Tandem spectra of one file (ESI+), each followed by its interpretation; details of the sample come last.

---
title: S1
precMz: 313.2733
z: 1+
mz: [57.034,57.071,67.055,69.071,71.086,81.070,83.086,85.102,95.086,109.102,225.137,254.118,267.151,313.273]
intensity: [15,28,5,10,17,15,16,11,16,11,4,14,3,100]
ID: Likely the lipid MG 16:0 (C19H38O4, [M+H-H2O]+). Confidence 0.81. Retention 811 s.
Peaks:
- 313.273 C19H37O3+ precursor
- 109.102 C8H13+
- 95.086 C7H11+
- 85.102 C6H13+
- 83.086 C6H11+
- 81.070 C6H9+
- 71.086 C5H11+
- 69.071 C5H9+
- 67.055 C5H7+
- 57.071 C4H9+
- 57.034 C3H5O+

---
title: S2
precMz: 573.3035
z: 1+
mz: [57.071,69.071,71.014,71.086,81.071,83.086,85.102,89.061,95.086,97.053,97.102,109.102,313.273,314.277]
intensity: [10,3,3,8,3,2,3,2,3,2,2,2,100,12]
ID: Likely the lipid LPI 16:0 (C25H49O12P, [M+H]+). Confidence 0.89. Retention 812 s.
Peaks:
- 313.273 C19H37O3+
- 71.086 C5H11+
- 57.071 C4H9+

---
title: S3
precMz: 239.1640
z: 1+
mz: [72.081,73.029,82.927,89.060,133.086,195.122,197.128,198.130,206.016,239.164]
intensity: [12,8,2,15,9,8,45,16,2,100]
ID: Ion formula probably C14H23O3+. The call may need more than this one scan. Retention 812 s.

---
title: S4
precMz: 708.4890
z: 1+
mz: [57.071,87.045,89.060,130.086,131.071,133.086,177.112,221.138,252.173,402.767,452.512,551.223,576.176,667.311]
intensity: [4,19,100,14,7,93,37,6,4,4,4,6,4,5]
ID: [M+NH4]+ of C36H66O12; best candidate, uncertain: Octoxynol-11, CC(C)(C)CC(C)(C)c1ccc(OCCOCCOCCOCCOCCOCCOCCOCCOCCOCCOCCO)cc1. Confidence 0.62. Retention 812 s.
Possible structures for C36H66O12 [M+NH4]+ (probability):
- Octoxynol-11, CC(C)(C)CC(C)(C)c1ccc(OCCOCCOCCOCCOCCOCCOCCOCCOCCOCCOCCO)cc1 (62%)
- other (38%)
Peaks:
- 221.138 C10H21O5+
- 177.112 C8H17O4+
- 133.086 C6H13O3+
- 131.071 C6H11O3+
- 89.060 C4H9O2+
- 87.045 C4H7O2+

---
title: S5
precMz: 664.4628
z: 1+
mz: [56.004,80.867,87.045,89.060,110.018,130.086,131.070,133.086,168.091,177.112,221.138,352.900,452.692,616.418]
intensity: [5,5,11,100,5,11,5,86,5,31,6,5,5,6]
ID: [M+NH4]+ of C34H62O11; best candidate, uncertain: Oxtoxynol-10, CC(C)(C)CC(C)(C)c1ccc(OCCOCCOCCOCCOCCOCCOCCOCCOCCOCCO)cc1. Confidence 0.62. Retention 813 s.
Possible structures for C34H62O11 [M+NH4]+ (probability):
- Oxtoxynol-10, CC(C)(C)CC(C)(C)c1ccc(OCCOCCOCCOCCOCCOCCOCCOCCOCCOCCO)cc1 (62%)
- CCOC(COCCOCCOCCOCCOCCOCCOCCOCCO)Oc1ccc(C(C)(C)CC(C)(C)C)cc1 (5%)
- CC(C)(C)CC(C)(C)c1ccccc1OCCOCCOCCOCCOCCOCCOCCOCCOCCOCCO (3%)
- other (30%)
Peaks:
- 221.138 C10H21O5+
- 177.112 C8H17O4+
- 133.086 C6H13O3+
- 131.070 C6H11O3+
- 89.060 C4H9O2+
- 87.045 C4H7O2+

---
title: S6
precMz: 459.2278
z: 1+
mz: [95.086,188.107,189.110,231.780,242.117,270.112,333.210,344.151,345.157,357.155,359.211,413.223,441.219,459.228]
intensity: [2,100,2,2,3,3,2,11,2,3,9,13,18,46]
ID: Ion formula probably C28H31N2O4+. Confidence 0.81. Retention 814 s.
Peaks:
- 459.228 C28H31N2O4+ precursor
- 441.219 C28H29N2O3+ (H2O lost)
- 413.223 C27H29N2O2+ (CH2O2 lost)
- 359.211 C24H27N2O+
- 344.151 C22H20N2O2+•
- 188.107 C12H14NO+

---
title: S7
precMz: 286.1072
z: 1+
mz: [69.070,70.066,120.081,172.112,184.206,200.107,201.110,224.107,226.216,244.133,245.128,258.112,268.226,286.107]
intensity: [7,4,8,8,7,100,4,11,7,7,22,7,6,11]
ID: Ion C16H16NO4+, likely [M+H]+ of C16H15NO4; structure open. Confidence 0.74. Retention 815 s.
Peaks:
- 286.107 C16H16NO4+ precursor
- 258.112 C15H16NO3+ (CO lost)
- 224.107 C15H14NO+ (CH2O3 lost)
- 200.107 C13H14NO+ (C3H2O3 lost)
- 172.112 C12H14N+
- 120.081 C8H10N+
- 69.070 C5H9+

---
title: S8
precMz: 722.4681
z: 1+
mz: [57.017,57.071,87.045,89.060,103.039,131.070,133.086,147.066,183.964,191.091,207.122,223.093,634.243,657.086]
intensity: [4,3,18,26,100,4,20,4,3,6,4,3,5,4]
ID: Tentatively CC(C)(C)CC(C)(C)c1ccc(OCCOCCOCCOCCOCCOCCOCCOCCOCCOCCOCC(=O)O)cc1 or a related isomer (C36H64O13, [M+NH4]+). Confidence 0.52. Retention 815 s.
Possible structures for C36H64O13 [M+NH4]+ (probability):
- CC(C)(C)CC(C)(C)c1ccc(OCCOCCOCCOCCOCCOCCOCCOCCOCCOCCOCC(=O)O)cc1 (29%)
- CCCCCCCCc1ccc(OCCOCCOCCOCCOCCOCCOCCOCCOCCOCCOCC(=O)O)cc1 (27%)
- other (44%)
Peaks:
- 191.091 C8H15O5+
- 147.066 C6H11O4+
- 133.086 C6H13O3+
- 131.070 C6H11O3+
- 103.039 C4H7O3+
- 89.060 C4H9O2+
- 87.045 C4H7O2+

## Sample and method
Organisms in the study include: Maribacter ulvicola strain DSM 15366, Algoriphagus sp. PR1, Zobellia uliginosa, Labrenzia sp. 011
Sample metadata: extract: SPE with methanol steps (20, 50, 100%); medium: marine broth
Project: SPE extracts of four marine bacteria cultured in marine broth
